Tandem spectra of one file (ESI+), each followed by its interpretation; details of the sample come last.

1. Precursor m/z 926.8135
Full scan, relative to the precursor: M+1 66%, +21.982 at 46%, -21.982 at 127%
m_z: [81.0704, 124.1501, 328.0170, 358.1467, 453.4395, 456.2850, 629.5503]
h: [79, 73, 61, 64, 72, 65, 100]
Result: Ion formula probably C59H108NO6+. Retention 0.5 min. Energy setting: 25.

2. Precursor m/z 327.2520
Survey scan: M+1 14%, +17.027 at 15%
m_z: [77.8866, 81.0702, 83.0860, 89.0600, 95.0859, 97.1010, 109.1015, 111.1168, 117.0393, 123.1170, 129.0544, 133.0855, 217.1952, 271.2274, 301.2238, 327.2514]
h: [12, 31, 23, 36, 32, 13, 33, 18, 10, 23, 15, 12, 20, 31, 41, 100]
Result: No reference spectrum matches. No confident formula. Fragments with one fitting formula: 123.1170 C9H15+, 111.1168 C8H15+, 109.1015 C8H13+, 97.1010 C7H13+, 95.0859 C7H11+, 89.0600 C4H9O2+, 83.0860 C6H11+, 81.0702 C6H9+. Commonly read as 89.0600 (polyethylene glycol unit), though other structures fit. Retention 0.6 min. Energy setting: 25.

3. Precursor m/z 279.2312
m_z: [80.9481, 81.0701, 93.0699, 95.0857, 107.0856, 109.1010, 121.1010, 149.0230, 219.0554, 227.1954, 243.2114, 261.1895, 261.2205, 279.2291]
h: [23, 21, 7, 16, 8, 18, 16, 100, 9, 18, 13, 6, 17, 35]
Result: Composition C18H31O2+; not identified further. The spectrum may be mixed. Retention 0.4 min. Energy setting: 25.

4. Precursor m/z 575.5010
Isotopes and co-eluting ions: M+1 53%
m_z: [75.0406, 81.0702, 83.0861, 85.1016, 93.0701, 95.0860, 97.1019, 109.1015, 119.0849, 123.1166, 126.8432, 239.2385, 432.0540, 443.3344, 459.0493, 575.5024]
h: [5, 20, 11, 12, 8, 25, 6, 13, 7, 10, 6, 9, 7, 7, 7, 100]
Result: Likely formula C37H68O5 ([M+H-H2O]+, ion C37H67O4+). Class: Glycerolipids. This scan alone may not settle the call. Retention 0.5 min. Energy setting: 25.
Peaks: 575.5024 = C37H67O4+ precursor; 123.1166 = C9H15+; 119.0849 = C9H11+; 109.1015 = C8H13+; 97.1019 = C7H13+; 95.0860 = C7H11+; 93.0701 = C7H9+; 85.1016 = C6H13+; 83.0861 = C6H11+; 81.0702 = C6H9+

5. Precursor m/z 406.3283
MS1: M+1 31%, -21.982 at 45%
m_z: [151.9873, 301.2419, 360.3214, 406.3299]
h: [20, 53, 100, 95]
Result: Ion formula probably C23H45NNaO3+. This ion alone may not settle the call. Retention 0.5 min. Energy setting: 25.

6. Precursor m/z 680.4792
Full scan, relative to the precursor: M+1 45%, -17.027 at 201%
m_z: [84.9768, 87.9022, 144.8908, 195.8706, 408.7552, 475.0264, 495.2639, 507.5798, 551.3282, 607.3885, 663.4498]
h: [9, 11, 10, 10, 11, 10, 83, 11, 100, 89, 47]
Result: Composition C42H67NO4P+; not identified further. This ion alone may not settle the call. Retention 0.4 min. Energy setting: 25.

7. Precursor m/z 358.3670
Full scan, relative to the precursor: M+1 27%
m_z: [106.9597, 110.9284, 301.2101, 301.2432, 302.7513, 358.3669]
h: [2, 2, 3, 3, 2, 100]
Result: Ion formula probably C22H48NO2+. Retention 0.5 min. Energy setting: 25.

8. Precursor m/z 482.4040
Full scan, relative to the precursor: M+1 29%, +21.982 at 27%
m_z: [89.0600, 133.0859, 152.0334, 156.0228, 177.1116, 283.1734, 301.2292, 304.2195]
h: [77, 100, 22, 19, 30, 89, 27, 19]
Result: Likely formula C25H52O7 ([M+NH4]+, ion C25H56NO7+). Class: Organooxygen compounds. This scan alone may not settle the call. Retention 0.4 min. Energy setting: 25.
Structure candidates for C25H52O7 [M+NH4]+, most likely first: 0.25 CCCCCCCCCCCCCOCCOCCOCCOCCOCCOCCO; 0.05 CCCCCCCCCCCC(C)OCCOCCOCCOCCOCCOCCO (in silico); 0.70 something else

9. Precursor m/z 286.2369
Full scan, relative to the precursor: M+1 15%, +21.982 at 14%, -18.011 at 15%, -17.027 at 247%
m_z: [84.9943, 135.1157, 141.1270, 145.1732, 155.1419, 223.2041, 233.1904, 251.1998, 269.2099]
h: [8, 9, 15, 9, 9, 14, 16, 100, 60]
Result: Composition C16H32NO3+; not identified further. This scan alone may not settle the call. Retention 0.5 min. Energy setting: 25.

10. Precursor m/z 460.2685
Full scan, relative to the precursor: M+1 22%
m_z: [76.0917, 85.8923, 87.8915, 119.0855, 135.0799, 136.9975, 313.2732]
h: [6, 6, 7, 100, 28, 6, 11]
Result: Ion formula probably C26H38NO6+. This scan alone may not settle the call. Retention 0.5 min. Energy setting: 25.
Peaks: 135.0799 = C9H11O+; 119.0855 = C9H11+

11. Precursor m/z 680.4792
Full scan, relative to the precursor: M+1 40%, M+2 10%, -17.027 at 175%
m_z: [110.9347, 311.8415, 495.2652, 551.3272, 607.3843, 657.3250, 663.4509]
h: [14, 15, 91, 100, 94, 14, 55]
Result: Composition C42H67NO4P+; not identified further. This ion alone may not settle the call. Retention 0.6 min. Energy setting: 25.

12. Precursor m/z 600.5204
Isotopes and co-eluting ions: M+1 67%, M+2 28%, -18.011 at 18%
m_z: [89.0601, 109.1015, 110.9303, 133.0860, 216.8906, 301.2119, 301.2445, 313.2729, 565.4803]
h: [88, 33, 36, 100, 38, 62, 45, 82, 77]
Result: Ion formula probably C35H70NO6+. This scan alone may not settle the call. Retention 0.4 min. Energy setting: 25.
Peaks: 313.2729 = C19H37O3+; 109.1015 = C8H13+

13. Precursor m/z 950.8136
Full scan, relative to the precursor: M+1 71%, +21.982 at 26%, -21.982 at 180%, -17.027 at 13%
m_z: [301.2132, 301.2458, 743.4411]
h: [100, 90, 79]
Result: Ion formula probably C61H108NO6+. This scan alone may not settle the call. Retention 0.4 min. Energy setting: 25.

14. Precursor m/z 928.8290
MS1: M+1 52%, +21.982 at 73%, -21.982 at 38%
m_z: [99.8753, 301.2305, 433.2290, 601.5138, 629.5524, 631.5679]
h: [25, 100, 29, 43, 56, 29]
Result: Composition C59H110NO6+; not identified further. Retention 0.4 min. Energy setting: 25.

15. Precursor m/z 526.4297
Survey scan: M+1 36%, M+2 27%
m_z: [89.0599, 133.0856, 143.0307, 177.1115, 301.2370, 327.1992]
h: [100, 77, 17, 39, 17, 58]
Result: Likely formula C27H56O8 ([M+NH4]+, ion C27H60NO8+). This scan alone may not settle the call. Retention 0.5 min. Energy setting: 25.
Structure candidates for C27H56O8 [M+NH4]+, most likely first: 0.17 CCCCCCCCCCCCCOCCOCCOCCOCCOCCOCCOCCO; 0.03 CC(C)CCCCCCCCCCOCCOCCOCCOCCOCCOCCOCCO; 0.03 CCCCCCCCCCCC(C)OCCOCCOCCOCCOCCOCCOCCO (in silico); 0.77 something else

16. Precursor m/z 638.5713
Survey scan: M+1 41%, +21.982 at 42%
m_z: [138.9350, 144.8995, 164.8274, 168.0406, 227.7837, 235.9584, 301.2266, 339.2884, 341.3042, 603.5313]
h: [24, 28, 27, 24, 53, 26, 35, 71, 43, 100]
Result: Ion formula probably C39H76NO5+. Retention 0.4 min. Energy setting: 25.

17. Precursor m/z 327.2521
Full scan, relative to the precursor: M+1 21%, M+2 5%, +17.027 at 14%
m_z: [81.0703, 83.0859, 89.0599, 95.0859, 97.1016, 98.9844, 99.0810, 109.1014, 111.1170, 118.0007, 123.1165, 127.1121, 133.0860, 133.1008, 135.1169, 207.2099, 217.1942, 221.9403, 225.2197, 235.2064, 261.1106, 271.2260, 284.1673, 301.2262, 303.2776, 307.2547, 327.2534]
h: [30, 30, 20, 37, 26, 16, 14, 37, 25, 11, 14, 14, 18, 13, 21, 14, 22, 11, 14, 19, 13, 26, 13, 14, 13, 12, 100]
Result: Ion formula probably C19H35O4+. Retention 0.4 min. Energy setting: 25.
Peaks: 327.2534 = C19H35O4+ precursor; 271.2260 = C16H31O3+ loss of C3H4O; 235.2064 = C16H27O+ loss of C3H8O3; 135.1169 = C10H15+ loss of C9H20O4; 133.1008 = C10H13+ loss of C9H22O4; 127.1121 = C8H15O+; 123.1165 = C9H15+; 111.1170 = C8H15+; 109.1014 = C8H13+; 99.0810 = C6H11O+; 97.1016 = C7H13+; 95.0859 = C7H11+; 83.0859 = C6H11+; 81.0703 = C6H9+

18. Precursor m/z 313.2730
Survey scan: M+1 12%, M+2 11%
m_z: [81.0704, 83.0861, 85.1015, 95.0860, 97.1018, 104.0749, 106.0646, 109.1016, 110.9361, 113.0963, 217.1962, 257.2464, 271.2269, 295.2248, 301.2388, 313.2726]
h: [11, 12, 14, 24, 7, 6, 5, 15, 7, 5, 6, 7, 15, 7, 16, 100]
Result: A weak lead: MG 16:0, C19H38O4, [M+H-H2O]+. Retention 0.5 min. Energy setting: 25.
Peaks: 313.2726 = C19H37O3+ precursor; 271.2269 = C16H31O3+ loss of C3H6; 217.1962 = C16H25+ loss of C3H12O3; 113.0963 = C7H13O+; 109.1016 = C8H13+; 97.1018 = C7H13+; 95.0860 = C7H11+; 85.1015 = C6H13+; 83.0861 = C6H11+; 81.0704 = C6H9+

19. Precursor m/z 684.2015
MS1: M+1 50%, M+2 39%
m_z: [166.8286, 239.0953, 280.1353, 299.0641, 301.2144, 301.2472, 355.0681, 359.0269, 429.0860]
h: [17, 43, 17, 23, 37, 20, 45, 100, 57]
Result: Likely siloxane background ion. Retention 0.4 min. Energy setting: 25.

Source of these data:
Mass spectrometer: Thermo Q Exactive Plus Orbitrap
Method: positive mode, reversed phase C18
Run type: pooled QC
Run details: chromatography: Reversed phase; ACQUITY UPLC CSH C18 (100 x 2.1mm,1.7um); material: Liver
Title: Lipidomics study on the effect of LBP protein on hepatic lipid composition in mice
